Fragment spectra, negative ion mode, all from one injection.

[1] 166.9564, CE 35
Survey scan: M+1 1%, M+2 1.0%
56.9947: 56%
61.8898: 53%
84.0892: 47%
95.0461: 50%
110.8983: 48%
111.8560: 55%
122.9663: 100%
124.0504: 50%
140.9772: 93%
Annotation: Likely inorganic or metal-containing ion. This scan alone may not settle the call. RT 24.9 min.

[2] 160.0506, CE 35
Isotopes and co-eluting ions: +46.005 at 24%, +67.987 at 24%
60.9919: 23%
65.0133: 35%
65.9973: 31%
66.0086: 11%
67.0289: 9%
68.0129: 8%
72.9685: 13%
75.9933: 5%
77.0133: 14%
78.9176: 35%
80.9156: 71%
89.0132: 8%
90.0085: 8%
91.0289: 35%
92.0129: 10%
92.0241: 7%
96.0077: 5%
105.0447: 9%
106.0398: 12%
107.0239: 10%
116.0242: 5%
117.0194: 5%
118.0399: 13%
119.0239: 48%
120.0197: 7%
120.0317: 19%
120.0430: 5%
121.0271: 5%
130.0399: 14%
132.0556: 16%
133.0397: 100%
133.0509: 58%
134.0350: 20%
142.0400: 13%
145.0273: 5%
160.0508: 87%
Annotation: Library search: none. No formula scored well. Precursor loses HCN to 133.0397, CO to 132.0556, CH2O to 130.0399, C2H2O to 118.0399. RT 24.9 min.

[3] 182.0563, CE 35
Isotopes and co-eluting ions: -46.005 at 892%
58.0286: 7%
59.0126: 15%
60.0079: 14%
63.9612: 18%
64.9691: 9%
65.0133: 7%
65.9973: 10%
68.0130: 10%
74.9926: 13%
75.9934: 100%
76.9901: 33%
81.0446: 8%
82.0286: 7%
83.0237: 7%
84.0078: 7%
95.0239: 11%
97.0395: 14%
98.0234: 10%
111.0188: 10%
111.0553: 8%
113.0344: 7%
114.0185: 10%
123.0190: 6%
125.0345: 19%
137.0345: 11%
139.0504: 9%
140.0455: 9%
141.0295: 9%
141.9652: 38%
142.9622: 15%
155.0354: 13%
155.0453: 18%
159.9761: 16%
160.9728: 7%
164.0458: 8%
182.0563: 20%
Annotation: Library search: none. No formula scored well. Precursor loses HCN to 155.0453, CH3NO to 137.0345. RT 24.9 min.

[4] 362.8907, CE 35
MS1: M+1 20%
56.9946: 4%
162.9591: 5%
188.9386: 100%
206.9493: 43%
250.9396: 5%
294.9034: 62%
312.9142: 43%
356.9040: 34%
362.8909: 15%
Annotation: Likely inorganic or metal-containing ion. RT 24.9 min.

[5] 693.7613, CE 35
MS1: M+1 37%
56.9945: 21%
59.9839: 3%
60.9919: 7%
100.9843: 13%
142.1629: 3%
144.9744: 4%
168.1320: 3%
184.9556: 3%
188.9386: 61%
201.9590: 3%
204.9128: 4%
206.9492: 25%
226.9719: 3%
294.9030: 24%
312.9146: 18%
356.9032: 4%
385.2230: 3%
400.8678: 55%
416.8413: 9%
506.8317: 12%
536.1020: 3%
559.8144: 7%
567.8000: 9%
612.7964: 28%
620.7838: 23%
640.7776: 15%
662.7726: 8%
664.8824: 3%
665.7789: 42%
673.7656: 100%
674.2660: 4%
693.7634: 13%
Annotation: Likely inorganic or metal-containing ion. RT 24.9 min.

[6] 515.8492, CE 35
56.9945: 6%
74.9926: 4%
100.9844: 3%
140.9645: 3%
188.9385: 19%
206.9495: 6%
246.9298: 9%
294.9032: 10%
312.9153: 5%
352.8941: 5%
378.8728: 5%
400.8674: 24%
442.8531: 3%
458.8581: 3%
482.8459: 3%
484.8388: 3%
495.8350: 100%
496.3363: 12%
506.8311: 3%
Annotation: Likely inorganic or metal-containing ion. The spectrum may be mixed. RT 24.9 min.

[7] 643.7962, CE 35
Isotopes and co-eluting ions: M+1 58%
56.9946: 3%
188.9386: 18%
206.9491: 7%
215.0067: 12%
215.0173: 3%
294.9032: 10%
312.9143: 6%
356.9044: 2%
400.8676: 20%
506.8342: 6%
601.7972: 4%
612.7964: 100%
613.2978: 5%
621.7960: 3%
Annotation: Likely inorganic or metal-containing ion. RT 24.9 min.

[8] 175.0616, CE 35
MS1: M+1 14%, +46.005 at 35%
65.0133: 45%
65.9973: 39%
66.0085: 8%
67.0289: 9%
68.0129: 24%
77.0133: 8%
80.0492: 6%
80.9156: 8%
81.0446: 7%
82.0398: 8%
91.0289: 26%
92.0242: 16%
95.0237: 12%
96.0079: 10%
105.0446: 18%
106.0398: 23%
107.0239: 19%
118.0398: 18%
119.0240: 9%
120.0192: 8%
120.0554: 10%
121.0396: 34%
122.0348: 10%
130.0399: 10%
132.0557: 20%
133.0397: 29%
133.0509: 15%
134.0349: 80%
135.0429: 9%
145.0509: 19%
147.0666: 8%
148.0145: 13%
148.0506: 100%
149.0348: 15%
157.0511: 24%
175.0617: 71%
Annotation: Best ion formula, uncertain: C7H11O5-. Some main peaks are unassigned, so the spectrum may be mixed. RT 24.9 min.

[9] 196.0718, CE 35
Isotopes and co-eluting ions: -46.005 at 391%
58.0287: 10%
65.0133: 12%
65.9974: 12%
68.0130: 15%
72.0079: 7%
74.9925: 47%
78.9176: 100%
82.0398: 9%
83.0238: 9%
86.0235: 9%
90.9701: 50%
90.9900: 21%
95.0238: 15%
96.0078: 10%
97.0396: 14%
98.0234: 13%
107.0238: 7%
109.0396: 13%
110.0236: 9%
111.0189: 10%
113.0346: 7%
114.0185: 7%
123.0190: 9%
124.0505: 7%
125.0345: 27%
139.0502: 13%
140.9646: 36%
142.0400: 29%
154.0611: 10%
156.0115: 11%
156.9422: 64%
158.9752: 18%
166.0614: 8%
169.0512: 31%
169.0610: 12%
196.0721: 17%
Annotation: Best ion formula, uncertain: C8H10N3O3-. This ion alone may not settle the call. Some main peaks are unassigned, so the spectrum may be mixed. RT 24.9 min.

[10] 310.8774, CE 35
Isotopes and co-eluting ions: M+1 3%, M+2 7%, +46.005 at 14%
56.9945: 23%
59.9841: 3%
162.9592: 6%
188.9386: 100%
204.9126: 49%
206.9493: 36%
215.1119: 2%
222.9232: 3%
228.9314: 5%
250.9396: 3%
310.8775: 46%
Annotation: Likely inorganic or metal-containing ion. RT 25.0 min.

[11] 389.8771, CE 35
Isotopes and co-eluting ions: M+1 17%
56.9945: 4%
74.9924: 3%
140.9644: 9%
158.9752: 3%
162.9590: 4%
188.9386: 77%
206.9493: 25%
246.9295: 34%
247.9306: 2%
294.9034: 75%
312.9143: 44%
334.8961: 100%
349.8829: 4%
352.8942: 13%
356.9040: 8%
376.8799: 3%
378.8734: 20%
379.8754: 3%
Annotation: Likely inorganic or metal-containing ion. RT 25.0 min.

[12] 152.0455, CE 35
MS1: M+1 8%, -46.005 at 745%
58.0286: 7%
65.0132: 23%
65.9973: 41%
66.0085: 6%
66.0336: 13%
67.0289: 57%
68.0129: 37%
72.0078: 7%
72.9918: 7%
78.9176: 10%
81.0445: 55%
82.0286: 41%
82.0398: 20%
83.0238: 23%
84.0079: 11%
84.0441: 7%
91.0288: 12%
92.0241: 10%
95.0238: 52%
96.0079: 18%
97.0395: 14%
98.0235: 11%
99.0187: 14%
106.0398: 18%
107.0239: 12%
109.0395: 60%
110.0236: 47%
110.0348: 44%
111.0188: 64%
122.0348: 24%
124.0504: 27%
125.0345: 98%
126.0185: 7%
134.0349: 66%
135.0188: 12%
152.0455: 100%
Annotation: Best ion formula, uncertain: C6H6N3O2-. RT 25.0 min.

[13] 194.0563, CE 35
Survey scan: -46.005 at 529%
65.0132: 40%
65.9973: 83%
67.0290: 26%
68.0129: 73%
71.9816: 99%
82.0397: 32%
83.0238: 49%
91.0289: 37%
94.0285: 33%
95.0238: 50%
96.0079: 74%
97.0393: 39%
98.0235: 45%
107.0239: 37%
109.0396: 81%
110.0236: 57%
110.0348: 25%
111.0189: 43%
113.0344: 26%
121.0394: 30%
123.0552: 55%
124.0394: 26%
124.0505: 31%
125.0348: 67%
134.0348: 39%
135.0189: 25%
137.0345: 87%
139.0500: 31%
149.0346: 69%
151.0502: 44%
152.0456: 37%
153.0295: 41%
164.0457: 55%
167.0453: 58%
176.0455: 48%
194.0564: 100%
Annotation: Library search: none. No formula scored well. Precursor loses H2O to 176.0455, HCN to 167.0453, CH2O to 164.0457, CH3NO to 149.0346. RT 25.0 min.

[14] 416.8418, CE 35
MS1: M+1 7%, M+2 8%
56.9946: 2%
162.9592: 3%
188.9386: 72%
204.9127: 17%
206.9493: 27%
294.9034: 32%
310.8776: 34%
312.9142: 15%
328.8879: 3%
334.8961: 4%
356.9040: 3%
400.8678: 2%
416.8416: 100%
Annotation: Likely inorganic or metal-containing ion. RT 25.0 min.

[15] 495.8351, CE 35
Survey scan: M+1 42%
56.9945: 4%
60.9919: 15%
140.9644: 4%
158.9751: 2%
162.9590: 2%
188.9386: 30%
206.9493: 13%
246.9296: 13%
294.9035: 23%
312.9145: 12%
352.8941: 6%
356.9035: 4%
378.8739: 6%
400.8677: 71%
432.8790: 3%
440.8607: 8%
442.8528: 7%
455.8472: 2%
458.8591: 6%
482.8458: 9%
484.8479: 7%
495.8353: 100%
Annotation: Likely inorganic or metal-containing ion. RT 25.0 min.

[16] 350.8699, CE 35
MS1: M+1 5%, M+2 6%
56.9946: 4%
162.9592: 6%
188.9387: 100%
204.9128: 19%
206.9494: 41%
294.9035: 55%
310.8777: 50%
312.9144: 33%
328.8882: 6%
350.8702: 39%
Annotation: Likely inorganic or metal-containing ion. RT 25.0 min.

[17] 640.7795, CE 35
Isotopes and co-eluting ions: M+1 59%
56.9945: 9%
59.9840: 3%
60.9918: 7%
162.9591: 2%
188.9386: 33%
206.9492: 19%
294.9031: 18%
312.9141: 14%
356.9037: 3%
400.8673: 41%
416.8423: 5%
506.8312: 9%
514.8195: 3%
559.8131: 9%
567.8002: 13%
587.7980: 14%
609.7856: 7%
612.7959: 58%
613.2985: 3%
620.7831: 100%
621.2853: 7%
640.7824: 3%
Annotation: Likely inorganic or metal-containing ion. RT 25.0 min.

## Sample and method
MS platform: Q Exactive
Sample: time: 48 hours; latitude and longitude as deposited: 48.15 N, 123.01 W; method: HILIC negative mode DDA; setting: Puget Sound seawater, 8 m depth, summer; material: marine particulate matter on filter; dose: 90 nM; treatment: 13C7,15N-labelled homarine
Study: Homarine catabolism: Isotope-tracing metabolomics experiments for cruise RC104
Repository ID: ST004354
